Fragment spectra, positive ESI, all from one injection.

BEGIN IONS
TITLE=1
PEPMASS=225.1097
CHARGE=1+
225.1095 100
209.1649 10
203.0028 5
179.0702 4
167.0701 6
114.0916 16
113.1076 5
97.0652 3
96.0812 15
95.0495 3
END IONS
Tentative composition C10H18NaO4+. A better scan would help confirm this. Elutes at 0.8 min.

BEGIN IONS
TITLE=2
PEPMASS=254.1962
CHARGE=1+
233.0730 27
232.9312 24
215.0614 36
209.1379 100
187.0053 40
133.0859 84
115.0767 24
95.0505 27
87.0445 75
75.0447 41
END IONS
Neutral losses: C2H7N to 209.1379. Formula: undetermined. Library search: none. Elutes at 0.8 min.

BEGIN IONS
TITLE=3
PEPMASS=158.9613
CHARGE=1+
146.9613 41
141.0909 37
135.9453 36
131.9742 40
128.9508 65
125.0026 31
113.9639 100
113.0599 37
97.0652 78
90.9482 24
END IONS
Likely inorganic or metal-containing ion. Estimated probability 0.80. Elutes at 0.8 min.

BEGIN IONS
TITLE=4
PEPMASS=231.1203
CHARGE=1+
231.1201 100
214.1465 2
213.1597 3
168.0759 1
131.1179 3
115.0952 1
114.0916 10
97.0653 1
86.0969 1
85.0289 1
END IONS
Tentative composition C9H20NaO5+. This ion alone may not settle the call. Elutes at 0.8 min.

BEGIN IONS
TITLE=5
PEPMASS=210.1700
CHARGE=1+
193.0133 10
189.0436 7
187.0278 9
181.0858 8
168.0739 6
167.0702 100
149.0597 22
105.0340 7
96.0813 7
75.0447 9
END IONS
Formula: undetermined. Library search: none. Elutes at 0.8 min.

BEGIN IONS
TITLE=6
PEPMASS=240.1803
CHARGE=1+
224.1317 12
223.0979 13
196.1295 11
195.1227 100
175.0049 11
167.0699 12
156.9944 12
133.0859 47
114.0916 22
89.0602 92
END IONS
Neutral losses: C2H7N to 195.1227. Peaks explained: 195.1227 C8H19O5+, 114.0916 C6H12NO+, 89.0602 C4H9O2+. Tentative composition C10H26NO5+. Estimated probability 0.58. Elutes at 0.8 min.

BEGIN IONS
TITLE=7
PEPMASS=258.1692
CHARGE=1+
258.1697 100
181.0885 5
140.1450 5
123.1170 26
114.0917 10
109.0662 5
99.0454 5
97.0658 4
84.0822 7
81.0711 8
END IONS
Peaks explained: 123.1170 C9H15+, 114.0917 C6H12NO+, 97.0658 C6H9O+. Tentative composition C13H24NO4+. Estimated probability 0.82. Elutes at 0.9 min.

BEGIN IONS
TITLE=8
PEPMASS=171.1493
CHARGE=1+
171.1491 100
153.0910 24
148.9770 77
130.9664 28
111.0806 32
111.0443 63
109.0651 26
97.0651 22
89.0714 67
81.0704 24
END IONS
Tentative composition C9H19N2O+. The call may need more than this one scan. Some main peaks are unassigned, so the spectrum may be mixed. Elutes at 0.9 min.

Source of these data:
Source given for the study: environmental samples
Acquired on: Q Exactive
Study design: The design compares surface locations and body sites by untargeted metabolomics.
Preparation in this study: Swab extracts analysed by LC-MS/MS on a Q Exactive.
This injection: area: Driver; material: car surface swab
Title: MS Human habitat Group 3
Repository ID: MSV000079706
